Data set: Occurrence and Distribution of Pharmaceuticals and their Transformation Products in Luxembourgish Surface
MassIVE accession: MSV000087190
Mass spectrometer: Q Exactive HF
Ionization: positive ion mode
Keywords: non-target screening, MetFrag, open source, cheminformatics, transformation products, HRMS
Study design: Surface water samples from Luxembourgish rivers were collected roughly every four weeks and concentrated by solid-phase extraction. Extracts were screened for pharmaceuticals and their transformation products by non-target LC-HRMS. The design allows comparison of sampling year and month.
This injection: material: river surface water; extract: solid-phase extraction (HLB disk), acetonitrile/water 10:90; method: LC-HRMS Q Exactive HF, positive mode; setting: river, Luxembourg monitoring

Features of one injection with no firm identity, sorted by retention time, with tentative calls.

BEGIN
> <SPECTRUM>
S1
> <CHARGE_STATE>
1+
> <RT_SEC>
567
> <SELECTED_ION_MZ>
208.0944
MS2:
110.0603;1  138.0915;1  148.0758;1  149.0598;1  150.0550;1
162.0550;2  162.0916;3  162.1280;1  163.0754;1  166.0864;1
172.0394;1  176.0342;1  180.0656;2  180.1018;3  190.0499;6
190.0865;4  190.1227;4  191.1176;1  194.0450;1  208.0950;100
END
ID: The ion is C9H15NNaO3+. This ion alone may not settle the call.

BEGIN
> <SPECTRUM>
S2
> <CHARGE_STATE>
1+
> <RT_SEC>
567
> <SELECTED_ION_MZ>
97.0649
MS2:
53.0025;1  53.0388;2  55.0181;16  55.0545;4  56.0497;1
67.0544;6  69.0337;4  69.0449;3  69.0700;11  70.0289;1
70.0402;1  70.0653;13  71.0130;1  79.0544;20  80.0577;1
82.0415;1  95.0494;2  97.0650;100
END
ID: Losses from the precursor: H2O to 79.0544, CO to 69.0700, CH2O to 67.0544, C3H6 to 55.0181. By mass alone: 95.0494 C6H7O+, 79.0544 C6H7+, 69.0700 C5H9+, 69.0449 C3H5N2+, 69.0337 C4H5O+, 67.0544 C5H7+, 55.0545 C4H7+, 55.0181 C3H3O+, 53.0388 C4H5+. No formula scored well. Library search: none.

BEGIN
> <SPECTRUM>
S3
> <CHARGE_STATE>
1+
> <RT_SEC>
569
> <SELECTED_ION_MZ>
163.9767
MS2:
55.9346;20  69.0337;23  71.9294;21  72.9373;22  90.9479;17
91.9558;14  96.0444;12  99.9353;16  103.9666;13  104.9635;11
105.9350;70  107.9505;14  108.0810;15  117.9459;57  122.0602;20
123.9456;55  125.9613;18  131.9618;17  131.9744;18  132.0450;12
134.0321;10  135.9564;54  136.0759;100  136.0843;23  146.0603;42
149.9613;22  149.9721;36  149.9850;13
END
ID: Reads as inorganic or metal-containing ion.

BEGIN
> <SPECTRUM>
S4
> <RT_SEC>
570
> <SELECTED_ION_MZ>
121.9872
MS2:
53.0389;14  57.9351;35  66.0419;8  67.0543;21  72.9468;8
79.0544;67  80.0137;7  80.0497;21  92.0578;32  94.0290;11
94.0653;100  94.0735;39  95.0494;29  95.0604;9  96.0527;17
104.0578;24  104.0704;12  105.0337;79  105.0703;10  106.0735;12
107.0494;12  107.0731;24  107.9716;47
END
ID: No formula scored well. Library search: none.

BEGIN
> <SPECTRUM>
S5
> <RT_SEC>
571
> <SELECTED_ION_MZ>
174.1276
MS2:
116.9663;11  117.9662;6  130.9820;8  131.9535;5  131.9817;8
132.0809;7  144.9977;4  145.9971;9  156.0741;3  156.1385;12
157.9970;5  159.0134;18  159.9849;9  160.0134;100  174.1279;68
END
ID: Tentative composition C12H16N+. This spectrum alone may not be enough to confirm it. Some main peaks are unassigned, so the spectrum may be mixed.

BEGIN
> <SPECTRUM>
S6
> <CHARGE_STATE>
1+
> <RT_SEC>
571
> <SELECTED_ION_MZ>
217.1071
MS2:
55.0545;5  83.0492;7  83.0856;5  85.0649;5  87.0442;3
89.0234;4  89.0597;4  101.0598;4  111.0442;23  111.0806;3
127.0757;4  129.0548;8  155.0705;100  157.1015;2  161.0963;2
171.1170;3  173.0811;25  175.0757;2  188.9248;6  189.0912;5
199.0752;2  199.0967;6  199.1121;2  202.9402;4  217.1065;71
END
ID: [M+H]+ of C10H16O5; a weak lead is Lactone G (AA-DEG), O=C1CCCCC(=O)OCCOCCO1 or something close to it.
Candidates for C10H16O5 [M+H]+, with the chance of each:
- Lactone G (AA-DEG), O=C1CCCCC(=O)OCCOCCO1 0.46
- other 0.54
Peak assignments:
- 55.0545 = C4H7+
- 83.0492 = C5H7O+
- 83.0856 = C6H11+
- 85.0649 = C5H9O+
- 89.0597 = C4H9O2+
- 101.0598 = C5H9O2+
- 111.0442 = C6H7O2+
- 127.0757 = C7H11O2+ (C3H6O3 lost)
- 129.0548 = C6H9O3+ (C4H8O2 lost)
- 155.0705 = C8H11O3+ (C2H6O2 lost)
- 173.0811 = C8H13O4+ (C2H4O lost)
- 199.0967 = C10H15O4+ (H2O lost)
- 217.1065 = C10H17O5+ precursor

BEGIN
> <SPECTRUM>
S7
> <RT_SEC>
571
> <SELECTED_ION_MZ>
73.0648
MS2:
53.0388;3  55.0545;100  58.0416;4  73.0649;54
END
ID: C4H9O+; most likely C4H8O as [M+H]+. No structure assigned.
Candidates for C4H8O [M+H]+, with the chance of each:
- Butanone, CCC(C)=O 0.47
- 2-methylpropanal, CC(C)C=O 0.11
- other 0.42
Peak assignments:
- 55.0545 = C4H7+ (H2O lost)
- 73.0649 = C4H9O+ precursor

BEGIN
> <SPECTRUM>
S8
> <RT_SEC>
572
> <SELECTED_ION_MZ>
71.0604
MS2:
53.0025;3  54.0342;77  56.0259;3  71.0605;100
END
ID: [M+H]+ of C3H6N2; a weak lead is Aminopropionitrile, N#CCCN or something close to it. Likely class: Organonitrogen compounds.
Candidates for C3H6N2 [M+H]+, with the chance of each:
- Aminopropionitrile, N#CCCN 0.48
- other 0.52
Peak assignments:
- 54.0342 = C3H4N+ (NH3 lost)
- 71.0605 = C3H7N2+ precursor

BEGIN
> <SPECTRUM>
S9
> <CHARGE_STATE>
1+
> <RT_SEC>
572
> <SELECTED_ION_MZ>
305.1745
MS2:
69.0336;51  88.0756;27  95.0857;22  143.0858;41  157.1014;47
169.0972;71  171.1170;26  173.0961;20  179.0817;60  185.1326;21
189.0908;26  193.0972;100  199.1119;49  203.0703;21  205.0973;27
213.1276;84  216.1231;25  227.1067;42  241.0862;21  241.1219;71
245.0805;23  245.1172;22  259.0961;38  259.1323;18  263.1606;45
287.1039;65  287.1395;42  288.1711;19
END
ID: Tentative composition C18H25O4+.

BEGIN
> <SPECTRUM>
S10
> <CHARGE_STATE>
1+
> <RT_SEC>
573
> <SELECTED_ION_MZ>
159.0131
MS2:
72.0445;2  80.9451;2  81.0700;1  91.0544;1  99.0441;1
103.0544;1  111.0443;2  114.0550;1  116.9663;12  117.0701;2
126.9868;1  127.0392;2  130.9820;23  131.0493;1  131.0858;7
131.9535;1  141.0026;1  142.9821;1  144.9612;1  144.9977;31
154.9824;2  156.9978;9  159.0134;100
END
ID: Losses from the precursor: C2H4 to 130.9820, C3H6 to 116.9663. By mass alone: 111.0443 C6H7O2+. No formula scored well. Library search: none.

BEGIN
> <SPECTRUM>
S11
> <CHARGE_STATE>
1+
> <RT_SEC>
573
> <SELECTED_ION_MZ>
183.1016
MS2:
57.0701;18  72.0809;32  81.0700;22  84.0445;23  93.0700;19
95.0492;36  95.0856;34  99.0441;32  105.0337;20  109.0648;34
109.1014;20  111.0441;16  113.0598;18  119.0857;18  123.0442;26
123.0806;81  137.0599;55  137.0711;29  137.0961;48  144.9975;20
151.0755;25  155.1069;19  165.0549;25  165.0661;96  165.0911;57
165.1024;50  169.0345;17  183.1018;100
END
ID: C10H15O3+; most likely C10H14O3 as [M+H]+. No structure assigned.
Peak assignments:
- 57.0701 = C4H9+
- 81.0700 = C6H9+
- 93.0700 = C7H9+ (C3H6O3 lost)
- 95.0492 = C6H7O+ (C4H8O2 lost)
- 95.0856 = C7H11+ (C3H4O3 lost)
- 99.0441 = C5H7O2+ (C5H8O lost)
- 105.0337 = C7H5O+ (C3H10O2 lost)
- 109.0648 = C7H9O+ (C3H6O2 lost)
- 109.1014 = C8H13+ (C2H2O3 lost)
- 111.0441 = C6H7O2+ (C4H8O lost)
- 113.0598 = C6H9O2+ (C4H6O lost)
- 119.0857 = C9H11+ (CH2O2 + H2O lost)
- 123.0442 = C7H7O2+ (C3H8O lost)
- 123.0806 = C8H11O+ (C2H4O2 lost)
- 137.0599 = C8H9O2+ (C2H6O lost)
- 137.0961 = C9H13O+ (CH2O2 lost)
- 151.0755 = C9H11O2+ (CH4O lost)
- 155.1069 = C9H15O2+ (CO lost)
- 165.0911 = C10H13O2+ (H2O lost)
- 183.1018 = C10H15O3+ precursor

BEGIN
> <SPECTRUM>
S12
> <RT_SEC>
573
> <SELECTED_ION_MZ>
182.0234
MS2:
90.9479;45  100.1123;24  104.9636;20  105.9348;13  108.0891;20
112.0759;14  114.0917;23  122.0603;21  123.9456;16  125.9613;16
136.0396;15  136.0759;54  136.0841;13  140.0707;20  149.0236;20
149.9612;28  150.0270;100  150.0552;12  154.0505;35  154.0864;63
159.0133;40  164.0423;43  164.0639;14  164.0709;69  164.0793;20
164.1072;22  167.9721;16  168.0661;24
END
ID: Likely iron adduct ion: FeC4H14O4+. This scan alone may not settle the call.

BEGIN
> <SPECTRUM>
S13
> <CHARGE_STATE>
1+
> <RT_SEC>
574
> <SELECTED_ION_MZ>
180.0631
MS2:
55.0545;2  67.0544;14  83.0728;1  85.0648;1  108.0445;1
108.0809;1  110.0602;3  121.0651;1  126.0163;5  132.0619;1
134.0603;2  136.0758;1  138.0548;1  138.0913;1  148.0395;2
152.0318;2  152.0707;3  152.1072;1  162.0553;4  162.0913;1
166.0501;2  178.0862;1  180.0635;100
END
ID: Tentative composition C7H9F3NO+.
Candidates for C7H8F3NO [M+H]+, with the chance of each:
- O=C(N1C=CCCC1)C(F)(F)F (in silico) 0.13
- other 0.87
Peak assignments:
- 55.0545 = C4H7+
- 67.0544 = C5H7+
- 85.0648 = C5H9O+ (C2F3N lost)
- 110.0602 = C6H8NO+ (CHF3 lost)
- 126.0163 = C3H3F3NO+ (C4H6 lost)
- 152.0318 = C5H5F3NO+ (C2H4 lost)
- 180.0635 = C7H9F3NO+ precursor

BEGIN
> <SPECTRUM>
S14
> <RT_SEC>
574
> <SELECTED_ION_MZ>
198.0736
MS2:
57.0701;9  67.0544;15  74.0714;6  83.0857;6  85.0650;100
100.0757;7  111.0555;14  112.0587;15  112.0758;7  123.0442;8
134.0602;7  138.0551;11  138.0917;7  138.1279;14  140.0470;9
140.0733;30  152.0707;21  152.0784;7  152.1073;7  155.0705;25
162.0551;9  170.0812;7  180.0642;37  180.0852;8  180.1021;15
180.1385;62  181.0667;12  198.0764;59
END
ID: Tentative composition C7H13NNaO4+. This ion alone may not settle the call.

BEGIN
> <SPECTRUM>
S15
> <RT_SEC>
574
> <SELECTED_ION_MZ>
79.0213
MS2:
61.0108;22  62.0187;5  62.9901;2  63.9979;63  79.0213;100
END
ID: Best structure, with high confidence: Dimethyl sulfoxide, C[S+](C)[O-] (C2H6OS, [M+H]+).
Candidates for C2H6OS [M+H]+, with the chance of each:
- Dimethyl sulfoxide, C[S+](C)[O-] 0.90
- other 0.10
Peak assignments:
- 61.0108 = C2H5S+ (H2O lost)
- 79.0213 = C2H7OS+ precursor

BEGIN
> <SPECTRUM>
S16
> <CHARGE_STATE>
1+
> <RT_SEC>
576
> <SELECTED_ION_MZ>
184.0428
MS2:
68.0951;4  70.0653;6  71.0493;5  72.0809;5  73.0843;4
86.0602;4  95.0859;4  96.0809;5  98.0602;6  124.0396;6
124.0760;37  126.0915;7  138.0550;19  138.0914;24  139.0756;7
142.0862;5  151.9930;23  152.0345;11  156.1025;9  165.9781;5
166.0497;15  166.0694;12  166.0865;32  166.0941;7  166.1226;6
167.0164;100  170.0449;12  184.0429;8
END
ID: Tentative composition C8H10NO2S+.
Peak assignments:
- 70.0653 = C4H8N+
- 71.0493 = C4H7O+
- 86.0602 = C4H8NO+ (C4H2OS lost)
- 96.0809 = C6H10N+ (C2O2S lost)
- 98.0602 = C5H8NO+ (C3H2OS lost)
- 124.0396 = C6H6NO2+ (C2H4S lost)
- 124.0760 = C7H10NO+ (COS lost)
- 138.0550 = C7H8NO2+ (CH2S lost)
- 151.9930 = C7H4O2S+•
- 167.0164 = C8H7O2S+ (NH3 lost)
- 184.0429 = C8H10NO2S+ precursor

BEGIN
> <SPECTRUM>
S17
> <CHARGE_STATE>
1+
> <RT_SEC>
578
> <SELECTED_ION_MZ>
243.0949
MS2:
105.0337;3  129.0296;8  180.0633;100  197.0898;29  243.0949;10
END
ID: [M+H]+ of C8H13F3N2O3; best candidate, uncertain: N(6)-trifluoroacetyl-lysine, NC(CCCCNC(=O)C(F)(F)F)C(=O)O. Likely class: Carboxylic acids and derivatives.
Candidates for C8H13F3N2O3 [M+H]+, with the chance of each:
- N(6)-trifluoroacetyl-lysine, NC(CCCCNC(=O)C(F)(F)F)C(=O)O 0.64
- other 0.36
Peak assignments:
- 180.0633 = C7H9F3NO+ (CH5NO2 lost)
- 197.0898 = C7H12F3N2O+ (CH2O2 lost)
- 243.0949 = C8H14F3N2O3+ precursor

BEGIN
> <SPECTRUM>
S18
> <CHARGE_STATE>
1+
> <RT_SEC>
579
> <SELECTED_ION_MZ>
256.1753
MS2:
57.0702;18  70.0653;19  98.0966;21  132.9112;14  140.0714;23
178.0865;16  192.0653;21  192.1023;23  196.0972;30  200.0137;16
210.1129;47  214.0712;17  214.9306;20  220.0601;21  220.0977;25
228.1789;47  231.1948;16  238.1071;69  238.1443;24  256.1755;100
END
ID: The ion is C10H26NO6+. This scan alone may not settle the call.

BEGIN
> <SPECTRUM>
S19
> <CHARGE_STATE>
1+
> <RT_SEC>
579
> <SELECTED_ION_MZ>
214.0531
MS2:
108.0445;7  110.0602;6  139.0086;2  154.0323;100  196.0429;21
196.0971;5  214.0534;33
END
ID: [M+H]+ of C9H11NO3S; best candidate, uncertain: N-(4-hydroxy-3-methylsulfinylphenyl)acetamide, CC(=O)Nc1ccc(O)c(S(C)=O)c1.
Candidates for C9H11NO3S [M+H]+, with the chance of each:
- N-(4-hydroxy-3-methylsulfinylphenyl)acetamide, CC(=O)Nc1ccc(O)c(S(C)=O)c1 0.66
- other 0.34
Peak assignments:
- 108.0445 = C6H6NO+
- 110.0602 = C6H8NO+
- 154.0323 = C7H8NOS+ (C2H4O2 lost)
- 196.0429 = C9H10NO2S+ (H2O lost)
- 214.0534 = C9H12NO3S+ precursor
